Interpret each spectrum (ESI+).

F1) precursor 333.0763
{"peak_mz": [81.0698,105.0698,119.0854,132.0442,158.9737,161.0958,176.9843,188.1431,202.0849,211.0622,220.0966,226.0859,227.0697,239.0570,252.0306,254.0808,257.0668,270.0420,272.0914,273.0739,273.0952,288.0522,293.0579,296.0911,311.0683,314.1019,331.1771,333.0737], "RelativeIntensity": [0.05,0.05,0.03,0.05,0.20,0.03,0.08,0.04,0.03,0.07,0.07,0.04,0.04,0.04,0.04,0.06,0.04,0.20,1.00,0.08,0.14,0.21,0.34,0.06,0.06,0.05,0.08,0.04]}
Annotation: Likely metal adduct ion. Estimated probability 0.52. tR 257 s.

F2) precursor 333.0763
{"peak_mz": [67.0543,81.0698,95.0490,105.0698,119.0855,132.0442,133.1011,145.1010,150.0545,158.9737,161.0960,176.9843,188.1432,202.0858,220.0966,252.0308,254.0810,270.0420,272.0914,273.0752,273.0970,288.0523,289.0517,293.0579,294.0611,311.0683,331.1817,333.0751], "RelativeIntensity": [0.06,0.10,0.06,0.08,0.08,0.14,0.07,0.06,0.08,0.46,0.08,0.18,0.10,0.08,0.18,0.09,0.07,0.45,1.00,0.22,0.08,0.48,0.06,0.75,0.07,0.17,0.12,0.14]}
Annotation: Likely metal adduct ion. Estimated probability 0.52. tR 256 s.

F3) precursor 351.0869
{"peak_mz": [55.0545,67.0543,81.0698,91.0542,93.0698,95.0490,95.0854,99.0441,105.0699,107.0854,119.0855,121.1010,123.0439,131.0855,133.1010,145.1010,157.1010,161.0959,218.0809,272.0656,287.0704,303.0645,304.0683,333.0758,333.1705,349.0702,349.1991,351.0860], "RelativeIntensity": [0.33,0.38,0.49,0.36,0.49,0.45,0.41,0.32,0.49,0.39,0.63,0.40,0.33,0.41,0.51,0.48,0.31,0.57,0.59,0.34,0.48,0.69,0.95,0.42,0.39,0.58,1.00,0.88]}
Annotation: Best ion formula, uncertain: C20H15O6+. A better scan would help confirm this. tR 256 s.

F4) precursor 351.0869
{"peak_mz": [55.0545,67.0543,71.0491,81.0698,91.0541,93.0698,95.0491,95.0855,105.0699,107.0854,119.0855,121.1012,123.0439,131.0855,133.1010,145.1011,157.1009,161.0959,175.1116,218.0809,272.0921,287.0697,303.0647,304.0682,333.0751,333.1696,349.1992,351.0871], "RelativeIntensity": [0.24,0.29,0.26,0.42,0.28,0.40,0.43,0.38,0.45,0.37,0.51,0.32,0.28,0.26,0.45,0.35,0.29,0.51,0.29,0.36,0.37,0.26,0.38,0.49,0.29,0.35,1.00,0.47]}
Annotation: Best ion formula, uncertain: C20H15O6+. A better scan would help confirm this. tR 257 s.

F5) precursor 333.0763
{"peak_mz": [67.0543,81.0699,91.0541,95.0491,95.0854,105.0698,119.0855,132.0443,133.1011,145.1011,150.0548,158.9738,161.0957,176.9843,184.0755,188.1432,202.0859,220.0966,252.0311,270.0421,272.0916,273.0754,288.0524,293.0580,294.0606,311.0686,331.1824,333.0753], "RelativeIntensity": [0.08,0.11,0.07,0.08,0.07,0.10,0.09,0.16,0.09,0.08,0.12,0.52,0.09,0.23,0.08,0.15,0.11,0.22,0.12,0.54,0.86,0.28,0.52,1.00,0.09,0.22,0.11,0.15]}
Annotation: Likely metal adduct ion. Estimated probability 0.52. tR 256 s.

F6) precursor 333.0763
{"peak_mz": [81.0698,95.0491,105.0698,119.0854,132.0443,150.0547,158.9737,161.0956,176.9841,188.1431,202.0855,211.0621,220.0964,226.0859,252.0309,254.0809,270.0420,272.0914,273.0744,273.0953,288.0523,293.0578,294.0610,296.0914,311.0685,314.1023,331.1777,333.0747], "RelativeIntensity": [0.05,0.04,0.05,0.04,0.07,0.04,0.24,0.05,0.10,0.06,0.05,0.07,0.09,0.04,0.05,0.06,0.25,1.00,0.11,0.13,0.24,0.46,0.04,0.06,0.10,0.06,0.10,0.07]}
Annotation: Likely metal adduct ion. Estimated probability 0.52. tR 257 s.

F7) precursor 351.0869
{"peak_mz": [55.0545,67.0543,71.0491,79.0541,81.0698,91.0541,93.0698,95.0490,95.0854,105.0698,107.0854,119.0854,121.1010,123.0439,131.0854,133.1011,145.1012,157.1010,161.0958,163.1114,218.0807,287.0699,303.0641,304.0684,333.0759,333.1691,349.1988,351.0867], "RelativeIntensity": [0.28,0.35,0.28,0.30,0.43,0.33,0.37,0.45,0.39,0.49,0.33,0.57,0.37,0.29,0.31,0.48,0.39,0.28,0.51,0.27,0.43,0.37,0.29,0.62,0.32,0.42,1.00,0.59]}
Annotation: Best ion formula, uncertain: C20H15O6+. A better scan would help confirm this. tR 257 s.

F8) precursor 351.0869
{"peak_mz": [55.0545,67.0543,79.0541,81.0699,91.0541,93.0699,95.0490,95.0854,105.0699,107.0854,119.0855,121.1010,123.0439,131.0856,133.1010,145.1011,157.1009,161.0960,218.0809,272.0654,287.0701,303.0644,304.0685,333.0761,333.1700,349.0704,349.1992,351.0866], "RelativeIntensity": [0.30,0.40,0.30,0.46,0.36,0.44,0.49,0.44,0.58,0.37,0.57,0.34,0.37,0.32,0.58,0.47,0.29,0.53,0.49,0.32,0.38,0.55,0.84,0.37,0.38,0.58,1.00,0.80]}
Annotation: Best ion formula, uncertain: C20H15O6+. A better scan would help confirm this. tR 256 s.

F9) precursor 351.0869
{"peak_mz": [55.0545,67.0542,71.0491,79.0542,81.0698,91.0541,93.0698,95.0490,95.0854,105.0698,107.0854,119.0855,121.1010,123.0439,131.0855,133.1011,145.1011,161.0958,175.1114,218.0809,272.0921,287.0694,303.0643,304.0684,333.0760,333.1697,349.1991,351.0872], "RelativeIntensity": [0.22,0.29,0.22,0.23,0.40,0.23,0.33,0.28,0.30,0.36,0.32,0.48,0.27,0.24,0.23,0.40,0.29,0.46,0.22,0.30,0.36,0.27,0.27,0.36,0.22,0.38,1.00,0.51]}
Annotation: Best ion formula, uncertain: C20H15O6+. A better scan would help confirm this. tR 257 s.

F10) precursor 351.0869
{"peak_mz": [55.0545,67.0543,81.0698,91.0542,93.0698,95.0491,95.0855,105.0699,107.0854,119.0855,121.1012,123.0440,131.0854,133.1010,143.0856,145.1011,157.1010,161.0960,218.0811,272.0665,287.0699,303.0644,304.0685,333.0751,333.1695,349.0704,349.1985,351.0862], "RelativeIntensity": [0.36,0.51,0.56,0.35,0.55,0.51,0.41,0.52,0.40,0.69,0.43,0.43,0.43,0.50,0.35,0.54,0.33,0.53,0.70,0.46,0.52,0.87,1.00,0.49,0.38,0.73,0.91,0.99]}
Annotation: Best ion formula, uncertain: C20H15O6+. A better scan would help confirm this. tR 256 s.

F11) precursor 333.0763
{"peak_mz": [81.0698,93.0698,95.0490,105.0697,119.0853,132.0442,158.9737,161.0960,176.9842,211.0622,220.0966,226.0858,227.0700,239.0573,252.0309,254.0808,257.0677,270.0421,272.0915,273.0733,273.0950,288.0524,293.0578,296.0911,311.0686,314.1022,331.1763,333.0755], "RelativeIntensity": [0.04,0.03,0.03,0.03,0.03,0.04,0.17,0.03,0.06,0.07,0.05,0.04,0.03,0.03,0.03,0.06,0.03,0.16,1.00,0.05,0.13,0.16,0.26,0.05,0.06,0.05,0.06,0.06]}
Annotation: Likely metal adduct ion. Estimated probability 0.52. tR 257 s.

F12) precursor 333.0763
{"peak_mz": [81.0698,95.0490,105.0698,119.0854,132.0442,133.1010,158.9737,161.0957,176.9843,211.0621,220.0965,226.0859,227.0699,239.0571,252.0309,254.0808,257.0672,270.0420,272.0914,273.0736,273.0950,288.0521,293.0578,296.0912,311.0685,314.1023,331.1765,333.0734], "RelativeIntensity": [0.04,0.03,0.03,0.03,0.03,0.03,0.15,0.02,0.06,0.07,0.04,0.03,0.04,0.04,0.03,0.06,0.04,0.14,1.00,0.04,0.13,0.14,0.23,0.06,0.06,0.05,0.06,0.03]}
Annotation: Likely metal adduct ion. Estimated probability 0.52. tR 257 s.

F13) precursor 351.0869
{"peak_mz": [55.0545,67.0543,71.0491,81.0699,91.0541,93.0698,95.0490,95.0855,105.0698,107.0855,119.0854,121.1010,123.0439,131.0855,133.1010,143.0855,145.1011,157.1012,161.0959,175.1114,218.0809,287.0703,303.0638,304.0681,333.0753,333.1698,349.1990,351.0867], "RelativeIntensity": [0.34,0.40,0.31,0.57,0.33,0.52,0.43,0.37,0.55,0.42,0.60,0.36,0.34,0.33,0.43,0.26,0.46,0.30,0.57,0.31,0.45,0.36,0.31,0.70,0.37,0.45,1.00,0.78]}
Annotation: Best ion formula, uncertain: C20H15O6+. A better scan would help confirm this. tR 256 s.

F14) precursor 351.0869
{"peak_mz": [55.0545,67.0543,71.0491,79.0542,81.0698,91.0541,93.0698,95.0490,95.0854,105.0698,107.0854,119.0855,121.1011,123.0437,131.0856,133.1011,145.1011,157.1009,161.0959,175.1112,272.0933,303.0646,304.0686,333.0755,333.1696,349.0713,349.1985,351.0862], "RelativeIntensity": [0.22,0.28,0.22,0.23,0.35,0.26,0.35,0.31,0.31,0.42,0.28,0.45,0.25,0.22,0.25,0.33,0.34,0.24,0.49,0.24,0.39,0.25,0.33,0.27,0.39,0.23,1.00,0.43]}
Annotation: Best ion formula, uncertain: C20H15O6+. A better scan would help confirm this. tR 257 s.

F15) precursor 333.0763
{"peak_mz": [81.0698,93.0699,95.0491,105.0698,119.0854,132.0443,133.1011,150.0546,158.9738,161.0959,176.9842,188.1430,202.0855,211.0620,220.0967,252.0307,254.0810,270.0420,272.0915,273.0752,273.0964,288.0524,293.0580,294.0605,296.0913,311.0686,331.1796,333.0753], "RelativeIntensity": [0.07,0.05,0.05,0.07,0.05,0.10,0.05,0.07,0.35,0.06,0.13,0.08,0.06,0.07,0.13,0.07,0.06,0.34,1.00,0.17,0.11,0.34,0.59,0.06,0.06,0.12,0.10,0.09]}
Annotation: Likely metal adduct ion. Estimated probability 0.52. tR 256 s.

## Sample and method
Mass spectrometer: Q Exactive
Sample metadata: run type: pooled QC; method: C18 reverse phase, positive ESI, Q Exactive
Project: Chemical and Genetic Fungal Diversity
